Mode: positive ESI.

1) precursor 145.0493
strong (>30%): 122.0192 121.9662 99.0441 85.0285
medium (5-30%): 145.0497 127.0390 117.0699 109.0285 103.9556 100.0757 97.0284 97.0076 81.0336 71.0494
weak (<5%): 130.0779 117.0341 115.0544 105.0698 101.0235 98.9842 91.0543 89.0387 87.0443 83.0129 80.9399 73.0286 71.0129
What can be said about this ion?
The ion is C6H9O4+. May be an in-source fragment. Elutes at 8.4 min.
Fragment ions: 71.0494 = C4H7O+ (loss of C2H2O3); 81.0336 = C5H5O+ (loss of CH2O2 + H2O); 85.0285 = C4H5O2+ (loss of C2H4O2); 97.0284 = C5H5O2+ (loss of CH4O2); 99.0441 = C5H7O2+ (loss of CH2O2); 109.0285 = C6H5O2+ (loss of 2 H2O); 127.0390 = C6H7O3+ (loss of H2O); 145.0497 = C6H9O4+ precursor

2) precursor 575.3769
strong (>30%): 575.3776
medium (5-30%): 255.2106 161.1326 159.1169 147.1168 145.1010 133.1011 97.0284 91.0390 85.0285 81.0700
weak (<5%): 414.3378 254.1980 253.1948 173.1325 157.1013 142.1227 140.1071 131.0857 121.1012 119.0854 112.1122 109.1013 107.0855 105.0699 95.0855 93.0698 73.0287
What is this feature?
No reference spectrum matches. Formula: undetermined. By mass alone: 173.1325 C13H17+, 161.1326 C12H17+, 159.1169 C12H15+, 157.1013 C12H13+, 147.1168 C11H15+, 145.1010 C11H13+, 142.1227 C8H16NO+, 140.1071 C8H14NO+, 133.1011 C10H13+, 131.0857 C10H11+, 121.1012 C9H13+, 119.0854 C9H11+, 112.1122 C7H14N+, 109.1013 C8H13+, 107.0855 C8H11+, 105.0699 C8H9+, 97.0284 C5H5O2+, 95.0855 C7H11+, 93.0698 C7H9+, 91.0390 C3H7O3+, 85.0285 C4H5O2+, 81.0700 C6H9+, 73.0287 C3H5O2+. Elutes at 8.5 min.

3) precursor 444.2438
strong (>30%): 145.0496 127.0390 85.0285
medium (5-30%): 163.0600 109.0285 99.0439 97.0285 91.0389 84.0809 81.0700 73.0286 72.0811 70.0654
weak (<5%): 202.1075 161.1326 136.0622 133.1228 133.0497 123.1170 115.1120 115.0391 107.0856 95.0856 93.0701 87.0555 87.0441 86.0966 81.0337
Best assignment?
Tentatively CCCCCCOC1OC(COC2OC(CO)C(O)C(O)C2O)C(O)C(O)C1O or a related isomer (C18H34O11, [M+NH4]+). Class: Fatty Acyls. Elutes at 8.5 min.
Fragment ions: 73.0286 = C3H5O2+; 81.0700 = C6H9+; 85.0285 = C4H5O2+; 91.0389 = C3H7O3+; 97.0285 = C5H5O2+; 99.0439 = C5H7O2+; 109.0285 = C6H5O2+; 115.0391 = C5H7O3+; 115.1120 = C7H15O+; 127.0390 = C6H7O3+; 145.0496 = C6H9O4+; 163.0600 = C6H11O5+
Structure candidates for C18H34O11 [M+NH4]+, most likely first: CCCCCCOC1OC(CO)C(OC2OC(CO)C(O)C(O)C2O)C(O)C1O 25%; CCCCCCOC1OC(COC2OC(CO)C(O)C(O)C2O)C(O)C(O)C1O 4%; none of these 71%

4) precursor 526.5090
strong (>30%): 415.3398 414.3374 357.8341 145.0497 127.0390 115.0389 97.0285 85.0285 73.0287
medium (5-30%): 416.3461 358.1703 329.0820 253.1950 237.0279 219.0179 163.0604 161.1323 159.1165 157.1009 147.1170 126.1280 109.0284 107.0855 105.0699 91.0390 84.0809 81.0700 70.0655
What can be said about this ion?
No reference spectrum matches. Formula: undetermined. By mass alone: 161.1323 C12H17+, 159.1165 C12H15+, 157.1009 C12H13+, 147.1170 C11H15+, 127.0390 C6H7O3+, 126.1280 C8H16N+, 115.0389 C5H7O3+, 109.0284 C6H5O2+, 107.0855 C8H11+, 105.0699 C8H9+, 97.0285 C5H5O2+, 91.0390 C3H7O3+, 85.0285 C4H5O2+, 84.0809 C5H10N+, 81.0700 C6H9+, 73.0287 C3H5O2+, 70.0655 C4H8N+. Elutes at 8.5 min.

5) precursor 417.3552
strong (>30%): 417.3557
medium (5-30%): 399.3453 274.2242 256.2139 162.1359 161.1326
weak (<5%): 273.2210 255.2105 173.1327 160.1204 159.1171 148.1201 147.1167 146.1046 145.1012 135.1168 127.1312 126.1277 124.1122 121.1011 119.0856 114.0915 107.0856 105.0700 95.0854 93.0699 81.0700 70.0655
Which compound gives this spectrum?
The ion is C27H46NO2+. The selected precursor is its M+1 isotope peak. Elutes at 8.5 min.

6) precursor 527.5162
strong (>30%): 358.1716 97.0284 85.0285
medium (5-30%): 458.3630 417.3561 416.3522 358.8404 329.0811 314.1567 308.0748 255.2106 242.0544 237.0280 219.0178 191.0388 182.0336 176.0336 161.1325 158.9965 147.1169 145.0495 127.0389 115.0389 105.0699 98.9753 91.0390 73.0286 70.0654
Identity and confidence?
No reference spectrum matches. Formula: undetermined. By mass alone: 161.1325 C12H17+, 147.1169 C11H15+, 127.0389 C6H7O3+, 115.0389 C5H7O3+, 105.0699 C8H9+, 97.0284 C5H5O2+, 91.0390 C3H7O3+, 85.0285 C4H5O2+, 73.0286 C3H5O2+, 70.0654 C4H8N+. Elutes at 8.6 min.

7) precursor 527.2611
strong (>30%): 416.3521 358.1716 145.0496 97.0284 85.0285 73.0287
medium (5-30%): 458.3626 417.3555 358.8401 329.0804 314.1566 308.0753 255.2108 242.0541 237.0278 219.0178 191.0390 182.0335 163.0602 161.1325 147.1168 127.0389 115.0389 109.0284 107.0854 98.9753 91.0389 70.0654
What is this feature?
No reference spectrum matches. Formula: undetermined. By mass alone: 161.1325 C12H17+, 147.1168 C11H15+, 127.0389 C6H7O3+, 115.0389 C5H7O3+, 109.0284 C6H5O2+, 107.0854 C8H11+, 97.0284 C5H5O2+, 91.0389 C3H7O3+, 85.0285 C4H5O2+, 73.0287 C3H5O2+, 70.0654 C4H8N+. Elutes at 8.6 min.

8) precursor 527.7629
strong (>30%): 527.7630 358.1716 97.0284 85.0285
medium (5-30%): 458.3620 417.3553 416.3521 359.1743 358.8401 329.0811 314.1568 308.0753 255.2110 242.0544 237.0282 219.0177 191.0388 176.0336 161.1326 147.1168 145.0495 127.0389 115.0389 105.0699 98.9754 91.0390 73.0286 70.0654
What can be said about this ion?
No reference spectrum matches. Formula: undetermined. By mass alone: 161.1326 C12H17+, 147.1168 C11H15+, 127.0389 C6H7O3+, 115.0389 C5H7O3+, 105.0699 C8H9+, 97.0284 C5H5O2+, 91.0390 C3H7O3+, 85.0285 C4H5O2+, 73.0286 C3H5O2+, 70.0654 C4H8N+. Elutes at 8.6 min.

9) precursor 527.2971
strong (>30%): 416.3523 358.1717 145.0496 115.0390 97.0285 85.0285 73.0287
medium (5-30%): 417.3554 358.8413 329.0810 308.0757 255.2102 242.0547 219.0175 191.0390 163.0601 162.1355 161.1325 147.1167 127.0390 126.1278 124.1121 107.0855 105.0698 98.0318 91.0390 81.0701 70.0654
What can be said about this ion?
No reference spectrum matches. Formula: undetermined. By mass alone: 161.1325 C12H17+, 147.1167 C11H15+, 127.0390 C6H7O3+, 126.1278 C8H16N+, 124.1121 C8H14N+, 115.0390 C5H7O3+, 107.0855 C8H11+, 105.0698 C8H9+, 97.0285 C5H5O2+, 91.0390 C3H7O3+, 85.0285 C4H5O2+, 81.0701 C6H9+, 73.0287 C3H5O2+, 70.0654 C4H8N+. Elutes at 8.6 min.

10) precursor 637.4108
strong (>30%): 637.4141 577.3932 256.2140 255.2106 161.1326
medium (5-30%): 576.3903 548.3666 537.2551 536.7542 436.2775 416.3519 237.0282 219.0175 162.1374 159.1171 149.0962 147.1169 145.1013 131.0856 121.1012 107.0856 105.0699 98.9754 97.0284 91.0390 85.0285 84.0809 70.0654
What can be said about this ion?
Ion formula probably C35H58NO9+. The selected precursor is its M+1 isotope peak. Elutes at 8.6 min.

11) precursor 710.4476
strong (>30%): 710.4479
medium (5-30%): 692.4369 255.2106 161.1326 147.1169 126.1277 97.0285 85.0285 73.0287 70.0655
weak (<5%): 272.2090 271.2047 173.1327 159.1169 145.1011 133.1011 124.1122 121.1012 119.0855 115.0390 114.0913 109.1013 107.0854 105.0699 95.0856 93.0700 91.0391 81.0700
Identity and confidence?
Tentatively CC1CCC2(NC1)OC1CC3C4CCC5CC(OC6OC(CO)C(OC7OCC(O)C(O)C7O)C(O)C6O)CCC5(C)C4CCC3(C)C1C2C or a related isomer (C38H63NO11, [M+H]+). Class: Steroids and steroid derivatives. Elutes at 8.6 min.
Fragment ions: 70.0655 = C4H8N+; 73.0287 = C3H5O2+; 81.0700 = C6H9+; 85.0285 = C4H5O2+; 91.0391 = C3H7O3+; 93.0700 = C7H9+; 95.0856 = C7H11+; 97.0285 = C5H5O2+; 105.0699 = C8H9+; 107.0854 = C8H11+; 109.1013 = C8H13+; 114.0913 = C6H12NO+; 115.0390 = C5H7O3+; 119.0855 = C9H11+; 121.1012 = C9H13+; 124.1122 = C8H14N+; 126.1277 = C8H16N+; 133.1011 = C10H13+; 145.1011 = C11H13+; 147.1169 = C11H15+; 159.1169 = C12H15+; 161.1326 = C12H17+; 173.1327 = C13H17+; 255.2106 = C19H27+; 271.2047 = C19H27O+; 692.4369 = C38H62NO10+ (loss of H2O); 710.4479 = C38H64NO11+ precursor
Structure candidates for C38H63NO11 [M+H]+, most likely first: CC1CCC2(NC1)OC1CC3C4CCC5CC(OC6OC(CO)C(OC7OCC(O)C(O)C7O)C(O)C6O)CCC5(C)C4CCC3(C)C1C2C 33%; CC1CCC2(NC1)OC1CC3C4CCC5CC(OC6OC(CO)C(O)C(OC7OCC(O)C(O)C7O)C6O)CCC5(C)C4CCC3(C)C1C2C 4%; CC1CCC2(NC1)OC1CC3C4CCC5CC(OC6OC(COC7OCC(O)C(O)C7O)C(O)C(O)C6O)CCC5(C)C4CCC3(C)C1C2C 3%; none of these 60%

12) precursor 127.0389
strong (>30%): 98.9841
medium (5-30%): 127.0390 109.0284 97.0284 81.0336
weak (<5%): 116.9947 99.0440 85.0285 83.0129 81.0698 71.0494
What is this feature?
The ion is C6H7O3+. May be an in-source fragment. Some main peaks are unassigned, so the spectrum may be mixed. Elutes at 8.6 min.

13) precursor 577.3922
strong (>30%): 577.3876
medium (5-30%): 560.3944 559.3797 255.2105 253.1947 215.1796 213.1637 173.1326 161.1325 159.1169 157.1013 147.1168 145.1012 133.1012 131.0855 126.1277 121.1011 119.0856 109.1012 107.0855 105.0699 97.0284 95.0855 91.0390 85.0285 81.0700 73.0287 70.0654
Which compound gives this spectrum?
C33H54NO7+; most likely C33H53NO7 as [M+H]+. No structure assigned. The selected precursor is its M+1 isotope peak. Elutes at 8.7 min.

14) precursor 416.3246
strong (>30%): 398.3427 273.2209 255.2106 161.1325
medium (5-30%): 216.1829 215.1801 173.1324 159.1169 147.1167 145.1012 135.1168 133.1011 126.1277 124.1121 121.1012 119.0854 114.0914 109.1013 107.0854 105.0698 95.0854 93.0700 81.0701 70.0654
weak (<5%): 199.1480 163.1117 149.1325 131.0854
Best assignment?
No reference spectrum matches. Formula: undetermined. By mass alone: 173.1324 C13H17+, 161.1325 C12H17+, 159.1169 C12H15+, 147.1167 C11H15+, 145.1012 C11H13+, 135.1168 C10H15+, 133.1011 C10H13+, 126.1277 C8H16N+, 124.1121 C8H14N+, 121.1012 C9H13+, 119.0854 C9H11+, 114.0914 C6H12NO+, 109.1013 C8H13+, 107.0854 C8H11+, 105.0698 C8H9+, 95.0854 C7H11+, 93.0700 C7H9+, 81.0701 C6H9+, 70.0654 C4H8N+. Elutes at 8.7 min.

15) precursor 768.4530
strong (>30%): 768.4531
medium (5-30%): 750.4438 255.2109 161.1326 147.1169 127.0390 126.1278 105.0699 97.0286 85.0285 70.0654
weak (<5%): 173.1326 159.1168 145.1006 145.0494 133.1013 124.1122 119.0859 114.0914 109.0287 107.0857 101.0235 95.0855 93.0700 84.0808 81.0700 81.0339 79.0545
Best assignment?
Ion formula probably C40H66NO13+. Elutes at 8.7 min.
Fragment ions: 70.0654 = C4H8N+; 79.0545 = C6H7+; 81.0339 = C5H5O+; 81.0700 = C6H9+; 84.0808 = C5H10N+; 85.0285 = C4H5O2+; 93.0700 = C7H9+; 95.0855 = C7H11+; 97.0286 = C5H5O2+; 101.0235 = C4H5O3+; 105.0699 = C8H9+; 107.0857 = C8H11+; 109.0287 = C6H5O2+; 114.0914 = C6H12NO+; 119.0859 = C9H11+; 124.1122 = C8H14N+; 126.1278 = C8H16N+; 127.0390 = C6H7O3+; 133.1013 = C10H13+; 145.0494 = C6H9O4+; 145.1006 = C11H13+; 147.1169 = C11H15+; 159.1168 = C12H15+; 161.1326 = C12H17+; 173.1326 = C13H17+; 255.2109 = C19H27+; 750.4438 = C40H64NO12+ (loss of H2O); 768.4531 = C40H66NO13+ precursor

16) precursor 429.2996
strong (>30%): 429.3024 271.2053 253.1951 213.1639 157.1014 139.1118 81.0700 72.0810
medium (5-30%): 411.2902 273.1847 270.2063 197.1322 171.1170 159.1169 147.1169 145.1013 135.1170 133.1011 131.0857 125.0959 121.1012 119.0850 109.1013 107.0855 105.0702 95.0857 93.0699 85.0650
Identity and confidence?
C27H41O4+; most likely C27H40O4 as [M+H]+. No structure assigned. Class: Steroids and steroid derivatives. Elutes at 8.7 min.
Fragment ions: 81.0700 = C6H9+; 85.0650 = C5H9O+; 93.0699 = C7H9+; 95.0857 = C7H11+; 105.0702 = C8H9+; 107.0855 = C8H11+; 109.1013 = C8H13+; 119.0850 = C9H11+; 121.1012 = C9H13+; 125.0959 = C8H13O+; 131.0857 = C10H11+; 133.1011 = C10H13+; 135.1170 = C10H15+; 139.1118 = C9H15O+; 145.1013 = C11H13+; 147.1169 = C11H15+; 157.1014 = C12H13+; 159.1169 = C12H15+; 171.1170 = C13H15+; 197.1322 = C15H17+; 213.1639 = C16H21+; 253.1951 = C19H25+; 271.2053 = C19H27O+; 273.1847 = C18H25O2+; 411.2902 = C27H39O3+ (loss of H2O); 429.3024 = C27H41O4+ precursor
Structure candidates for C27H40O4 [M+H]+, most likely first: C=C1COC2(OC3CC4C5CC=C6CC(O)CCC6(C)C5CCC4(C)C3C2C)C(O)C1 (in silico) 6%; CC1COC2(OC3CC4C5CC(O)C6CC=CCC6(C)C5CCC4(C)C3C2C)C(=O)C1 4%; none of these 90%

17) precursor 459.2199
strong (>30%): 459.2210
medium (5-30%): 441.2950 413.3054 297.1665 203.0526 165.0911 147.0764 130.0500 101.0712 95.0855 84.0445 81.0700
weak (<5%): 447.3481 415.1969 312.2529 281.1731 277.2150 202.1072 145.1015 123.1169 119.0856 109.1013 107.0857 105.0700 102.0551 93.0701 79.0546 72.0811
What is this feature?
The ion is C20H36NaO10+. This scan alone may not settle the call. Elutes at 8.7 min.

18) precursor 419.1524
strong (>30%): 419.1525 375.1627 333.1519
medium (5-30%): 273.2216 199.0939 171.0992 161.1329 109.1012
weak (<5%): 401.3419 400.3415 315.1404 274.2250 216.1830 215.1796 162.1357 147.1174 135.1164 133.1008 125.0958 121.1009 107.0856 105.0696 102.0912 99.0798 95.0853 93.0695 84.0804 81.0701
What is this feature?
C16H28NaO11+; most likely C16H28O11 as [M+Na]+. No structure assigned. Elutes at 8.8 min.
Fragment ions: 81.0701 = C6H9+; 109.1012 = C8H13+; 161.1329 = C12H17+; 171.0992 = C7H16NaO3+; 199.0939 = C8H16NaO4+; 333.1519 = C13H26NaO8+ (loss of C3H2O3); 375.1627 = C15H28NaO9+ (loss of CO2); 419.1525 = C16H28NaO11+ precursor

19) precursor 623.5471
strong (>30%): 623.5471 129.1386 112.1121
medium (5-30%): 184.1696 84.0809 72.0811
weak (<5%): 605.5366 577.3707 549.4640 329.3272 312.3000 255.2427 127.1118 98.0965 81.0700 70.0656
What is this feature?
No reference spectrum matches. Ranked ion formulas (unconfirmed): C36H71N4O4+ (score 0.37, explains 97%). By mass alone: 129.1386 C7H17N2+, 112.1121 C7H14N+, 84.0809 C5H10N+, 72.0811 C4H10N+. Elutes at 8.8 min.

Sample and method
Species: Solanum lycopersicum
Acquired on: Q Exactive
Sample metadata: method: Scherzo column, positive ESI, Q Exactive; extract: methanol-water (1:1); time: 1 days post planting; material: Seedling
Project: Tomato Endophyte Positive Mode
MassIVE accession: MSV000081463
